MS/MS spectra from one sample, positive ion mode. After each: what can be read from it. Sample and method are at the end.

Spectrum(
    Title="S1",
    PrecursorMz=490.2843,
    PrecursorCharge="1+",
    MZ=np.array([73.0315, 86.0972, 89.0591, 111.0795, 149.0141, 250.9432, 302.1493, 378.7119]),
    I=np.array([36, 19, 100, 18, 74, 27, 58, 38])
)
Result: Low-mass fragments fit 89.0591 C4H9O2+, 86.0972 C5H12N+. Commonly read as 89.0591 (polyethylene glycol unit), 86.0972 (leucine or isoleucine immonium), though other structures fit. RT 53 s.

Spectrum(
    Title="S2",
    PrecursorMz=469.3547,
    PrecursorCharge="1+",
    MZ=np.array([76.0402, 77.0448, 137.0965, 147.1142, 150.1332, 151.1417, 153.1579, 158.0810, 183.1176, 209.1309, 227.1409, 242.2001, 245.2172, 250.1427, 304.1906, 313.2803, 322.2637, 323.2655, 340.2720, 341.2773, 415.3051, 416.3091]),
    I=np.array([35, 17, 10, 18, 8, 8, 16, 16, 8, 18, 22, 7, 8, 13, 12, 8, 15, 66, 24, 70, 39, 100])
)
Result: Low-mass fragments fit 137.0965 C9H13O+, 76.0402 C2H6NO2+. RT 94 s.

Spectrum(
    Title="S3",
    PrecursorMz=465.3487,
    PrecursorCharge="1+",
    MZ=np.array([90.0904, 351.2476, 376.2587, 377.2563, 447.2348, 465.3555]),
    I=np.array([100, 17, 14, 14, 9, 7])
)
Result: Candidate ion formulas, none certain: C23H50N2O5P+ (score 0.14, explains 71%). Low-mass fragments fit 90.0904 C4H12NO+. RT 151 s.

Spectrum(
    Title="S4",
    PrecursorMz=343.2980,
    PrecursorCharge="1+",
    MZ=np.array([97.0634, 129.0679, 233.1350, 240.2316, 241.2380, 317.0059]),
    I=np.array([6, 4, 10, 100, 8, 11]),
    label=["", "", "", "C15H30NO+", "", ""]
)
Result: Ion formula C19H39N2O3+; adduct and structure open. This scan alone may not settle the call. RT 170 s.

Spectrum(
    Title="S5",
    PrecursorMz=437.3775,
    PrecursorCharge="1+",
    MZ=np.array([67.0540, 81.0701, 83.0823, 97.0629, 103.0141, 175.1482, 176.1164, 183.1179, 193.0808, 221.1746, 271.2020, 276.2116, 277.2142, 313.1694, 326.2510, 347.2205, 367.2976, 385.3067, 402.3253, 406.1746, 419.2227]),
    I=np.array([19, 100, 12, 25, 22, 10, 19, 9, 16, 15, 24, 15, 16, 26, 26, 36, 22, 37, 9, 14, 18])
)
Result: Low-mass fragments fit 81.0701 C6H9+, 67.0540 C5H7+. RT 180 s.

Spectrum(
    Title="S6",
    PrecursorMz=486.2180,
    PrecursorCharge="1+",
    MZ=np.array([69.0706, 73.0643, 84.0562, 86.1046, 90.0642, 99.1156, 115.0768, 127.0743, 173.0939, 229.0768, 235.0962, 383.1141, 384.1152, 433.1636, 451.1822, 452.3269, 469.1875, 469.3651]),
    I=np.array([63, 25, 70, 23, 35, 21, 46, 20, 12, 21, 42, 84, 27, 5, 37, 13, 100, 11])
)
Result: Losses from the precursor: NH3 to 469.1875. Low-mass fragments fit 69.0706 C5H9+. RT 183 s.

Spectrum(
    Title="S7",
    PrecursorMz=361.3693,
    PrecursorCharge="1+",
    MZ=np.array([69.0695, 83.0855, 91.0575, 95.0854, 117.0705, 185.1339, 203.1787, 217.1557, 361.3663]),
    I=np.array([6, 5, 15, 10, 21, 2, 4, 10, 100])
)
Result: [M]+ of C25H46N; a weak lead is Cetalkonium, CCCCCCCCCCCCCCCC[N+](C)(C)Cc1ccccc1 or something close to it. The selected precursor is its M+1 isotope peak. RT 183 s.

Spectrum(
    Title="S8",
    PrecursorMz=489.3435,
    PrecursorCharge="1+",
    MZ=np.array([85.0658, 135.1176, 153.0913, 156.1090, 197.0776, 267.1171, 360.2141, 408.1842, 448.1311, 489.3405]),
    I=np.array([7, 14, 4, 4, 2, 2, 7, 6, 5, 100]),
    label=["C5H9O+", "C10H15+", "C9H13O2+", "", "", "", "", "", "", "precursor"]
)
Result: [M+Na]+ of C24H50O8; a weak lead is CCCCCCCCCCOCCOCCOCCOCCOCCOCCOCCO or something close to it. Another ion of the same compound would help confirm this. RT 187 s.

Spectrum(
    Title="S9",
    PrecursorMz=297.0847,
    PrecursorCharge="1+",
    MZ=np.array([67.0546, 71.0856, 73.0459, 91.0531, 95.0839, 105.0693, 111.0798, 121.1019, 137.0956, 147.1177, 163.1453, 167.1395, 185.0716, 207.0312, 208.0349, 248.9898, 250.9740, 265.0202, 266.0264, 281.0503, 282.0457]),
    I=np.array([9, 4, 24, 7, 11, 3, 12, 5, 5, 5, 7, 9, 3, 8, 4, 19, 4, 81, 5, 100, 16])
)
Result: Reads as siloxane background ion. RT 193 s.

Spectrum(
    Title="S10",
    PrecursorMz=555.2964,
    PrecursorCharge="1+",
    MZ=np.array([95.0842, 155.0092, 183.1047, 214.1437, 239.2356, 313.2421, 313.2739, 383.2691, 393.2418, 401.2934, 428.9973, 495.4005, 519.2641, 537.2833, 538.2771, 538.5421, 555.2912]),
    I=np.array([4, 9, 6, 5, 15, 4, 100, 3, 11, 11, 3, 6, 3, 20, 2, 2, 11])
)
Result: Candidate ion formulas, none certain: C27H43N2O10+ (score 0.34, explains 72%). Losses from the precursor: H2O to 537.2833. RT 195 s.

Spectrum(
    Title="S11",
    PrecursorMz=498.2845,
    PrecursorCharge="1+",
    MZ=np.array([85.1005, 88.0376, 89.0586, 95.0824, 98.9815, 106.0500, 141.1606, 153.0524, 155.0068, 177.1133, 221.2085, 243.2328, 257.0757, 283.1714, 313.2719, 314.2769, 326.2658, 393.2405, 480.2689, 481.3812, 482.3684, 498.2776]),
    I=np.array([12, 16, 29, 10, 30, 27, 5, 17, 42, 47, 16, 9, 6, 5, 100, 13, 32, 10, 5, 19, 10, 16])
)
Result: A weak lead: LPS 16:0, C22H44NO9P, [M+H]+. RT 197 s.

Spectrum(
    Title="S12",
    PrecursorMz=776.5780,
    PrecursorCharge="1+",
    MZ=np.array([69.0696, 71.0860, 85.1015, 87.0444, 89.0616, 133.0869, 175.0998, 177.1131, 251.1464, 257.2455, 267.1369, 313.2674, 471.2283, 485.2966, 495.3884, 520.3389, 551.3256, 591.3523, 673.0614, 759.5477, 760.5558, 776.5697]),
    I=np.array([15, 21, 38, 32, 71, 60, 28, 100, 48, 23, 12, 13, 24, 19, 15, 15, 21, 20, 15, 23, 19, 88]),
    label=["C5H9+", "C5H11+", "C6H13+", "C4H7O2+", "", "C6H13O3+", "C11H13NO+•", "C8H17O4+", "", "C16H33O2+", "C18H19O2+", "", "", "", "C26H55O8+", "", "", "", "", "C38H79O14+", "", "precursor"]
)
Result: Ion formula probably C38H82NO14+. RT 201 s.

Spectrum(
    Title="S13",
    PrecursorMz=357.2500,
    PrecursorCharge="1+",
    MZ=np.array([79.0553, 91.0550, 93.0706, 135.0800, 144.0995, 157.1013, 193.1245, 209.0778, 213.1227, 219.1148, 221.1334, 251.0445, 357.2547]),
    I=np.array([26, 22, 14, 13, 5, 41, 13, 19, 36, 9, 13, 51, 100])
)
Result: Low-mass fragments fit 157.1013 C12H13+, 93.0706 C7H9+, 91.0550 C7H7+. Commonly read as 91.0550 (benzyl or tropylium), though other structures fit. RT 209 s.

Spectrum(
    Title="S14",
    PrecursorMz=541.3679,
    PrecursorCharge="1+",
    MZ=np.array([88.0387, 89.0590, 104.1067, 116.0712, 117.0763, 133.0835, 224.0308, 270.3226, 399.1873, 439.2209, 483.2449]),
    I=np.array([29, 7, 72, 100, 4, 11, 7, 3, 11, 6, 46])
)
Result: Low-mass fragments fit 116.0712 C5H10NO2+, 104.1067 C5H14NO+, 89.0590 C4H9O2+, 88.0387 C3H6NO2+. Commonly read as 104.1067 (choline), though other structures fit. RT 212 s.

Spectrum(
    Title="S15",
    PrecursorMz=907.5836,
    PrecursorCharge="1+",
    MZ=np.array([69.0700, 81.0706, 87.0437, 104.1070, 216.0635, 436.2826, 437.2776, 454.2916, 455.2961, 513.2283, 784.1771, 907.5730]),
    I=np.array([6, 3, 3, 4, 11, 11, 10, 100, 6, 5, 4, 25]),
    label=["C5H9+", "", "", "", "C5H15NO6P+", "", "", "", "", "", "", "precursor"]
)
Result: Ion formula probably C42H89N2O14P2+. RT 222 s.

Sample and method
Mass spectrometer: 6560 Q-TOF LC/MS
Study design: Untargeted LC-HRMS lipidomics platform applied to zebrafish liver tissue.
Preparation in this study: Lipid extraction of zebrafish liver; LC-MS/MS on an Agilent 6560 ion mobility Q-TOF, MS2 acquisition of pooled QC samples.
Run type: pooled QC
Project: Lipidomics of zebrafish liver tissues
Keywords: lipidomics
Accession: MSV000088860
